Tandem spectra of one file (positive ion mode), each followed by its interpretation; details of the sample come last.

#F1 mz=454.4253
107.0915 55
138.1276 243 C9H16N+
184.1339 370 C10H18NO2+
184.8938 81
253.0329 64
268.3059 117
270.3140 594 C18H40N+
271.3221 77
292.8637 59
338.3367 55
378.7238 52
408.4227 222 C27H54NO+ (loss of CH2O2)
409.4175 69
413.2835 145
436.3600 112
436.4133 999 C28H54NO2+ (loss of H2O)
437.4231 202
454.4226 419 precursor
Result: Tentatively 10-(octadecylamino)-10-oxodecanoic acid, CCCCCCCCCCCCCCCCCCNC(=O)CCCCCCCCC(=O)O or a related isomer (C28H55NO3, [M+H]+). Likely class: Fatty Acyls. Elutes at 8.2 min.
Chance of each structure for C28H55NO3 [M+H]+: 10-(octadecylamino)-10-oxodecanoic acid, CCCCCCCCCCCCCCCCCCNC(=O)CCCCCCCCC(=O)O: 0.63; something else: 0.37

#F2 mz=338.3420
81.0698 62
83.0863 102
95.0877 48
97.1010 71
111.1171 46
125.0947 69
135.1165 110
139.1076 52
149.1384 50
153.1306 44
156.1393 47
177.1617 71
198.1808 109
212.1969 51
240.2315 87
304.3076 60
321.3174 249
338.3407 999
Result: Tentatively the lipid FA 22:1 amide (C22H43NO, [M+H]+). Elutes at 8.3 min.

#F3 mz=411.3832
80.9455 55
109.1017 999 C8H13+
121.1008 84 C9H13+
127.1127 264 C8H15O+
128.1099 64
145.1032 52
150.1366 67
151.0712 55
210.0157 58
213.1264 46
267.2597 61
269.0489 107
284.8145 52
321.9529 70
393.2502 49
393.3735 55 C26H49O2+ (loss of H2O)
396.4243 61
409.2830 75
Result: Best ion formula, uncertain: C26H51O3+. Elutes at 8.2 min.
Chance of each structure for C26H50O3 [M+H]+: 6-(oxiran-2-yl)hexyl octadecanoate, CCCCCCCCCCCCCCCCCC(=O)OCCCCCCC1CO1: 0.10; 4-(oxolan-2-yl)butan-2-yl octadecanoate, CCCCCCCCCCCCCCCCCC(=O)OC(C)CCC1CCCO1: 0.06; something else: 0.84

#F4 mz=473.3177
85.0291 66
129.0745 96
147.1161 66 C11H15+
188.0648 66
249.0667 785 C13H14O3P+
297.2809 71
305.1296 282 C17H22O3P+
306.1322 126
336.9253 88
342.7628 79
361.1164 79
361.1539 120
361.1944 999 C21H30O3P+
362.2071 189
417.2571 484 C25H38O3P+ (loss of C4H8)
418.2546 211
471.3334 375
473.3156 895 precursor
Result: Ion C29H46O3P+, likely [M+H]+ of C29H45O3P; structure open. A better scan would help confirm this. Elutes at 8.2 min.
Chance of each structure for C29H45O3P [M+H]+: CC(C)(C)c1ccc(OP(C)(=O)Oc2ccc(C(C)(C)C)cc2C(C)(C)C)c(C(C)(C)C)c1: 0.22; bis(2,4-ditert-butylphenyl) methyl phosphite, COP(Oc1ccc(C(C)(C)C)cc1C(C)(C)C)Oc1ccc(C(C)(C)C)cc1C(C)(C)C: 0.12; Cc1cc(C(C)(C)C)c(OP(O)Oc2ccc(C(C)(C)C)cc2C(C)(C)C)c(C(C)(C)C)c1: 0.10; something else: 0.56

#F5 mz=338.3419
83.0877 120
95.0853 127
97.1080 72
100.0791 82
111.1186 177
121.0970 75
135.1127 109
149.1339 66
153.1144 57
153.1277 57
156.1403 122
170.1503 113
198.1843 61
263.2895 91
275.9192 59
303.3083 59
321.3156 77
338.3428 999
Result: The ion is C22H44NO+. Elutes at 8.3 min.

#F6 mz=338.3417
81.0698 67 C6H9+
83.0858 96 C6H11+
95.0846 112 C7H11+
97.1007 81 C7H13+
109.1016 69 C8H13+
111.0815 79 C7H11O+
111.1161 81 C8H15+
114.0937 143
121.0996 56
135.1189 84
149.1331 51 C11H17+
156.1400 81
212.2013 61 C13H26NO+
296.2969 45 C19H38NO+ (loss of C3H6)
303.3021 50
321.3167 265 C22H41O+ (loss of NH3)
322.3215 44
338.3411 999 precursor
Result: Tentatively the lipid FA 22:1 amide (C22H43NO, [M+H]+). Elutes at 8.3 min.

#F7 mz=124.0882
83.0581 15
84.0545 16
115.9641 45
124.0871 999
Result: Best ion formula, uncertain: C6H10N3+. Elutes at 7.9 min.

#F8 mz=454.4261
138.1105 54
138.1287 193 C9H16N+
166.1236 75 C10H16NO+
167.1096 48
184.1036 70
184.1335 460 C10H18NO2+
185.1376 106
268.2987 82 C18H38N+
270.3169 504 C18H40N+
271.3154 293
272.3191 94
408.4239 179
409.4215 132
436.4165 999 C28H54NO2+ (loss of H2O)
437.4163 255
438.4212 79
452.3803 82
454.4271 782 precursor
Result: The ion is C28H56NO3+. A better scan would help confirm this. Elutes at 8.2 min.

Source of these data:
Organism: Homo sapiens
Acquired on: impact
Extract: ethanol-water (9:1)
Material: feces
Time: day 2
Method: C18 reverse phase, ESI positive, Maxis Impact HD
Clinical group: healthy
Dataset: Malawi Legume Study
Tags: Stool, metabolomics
Accession: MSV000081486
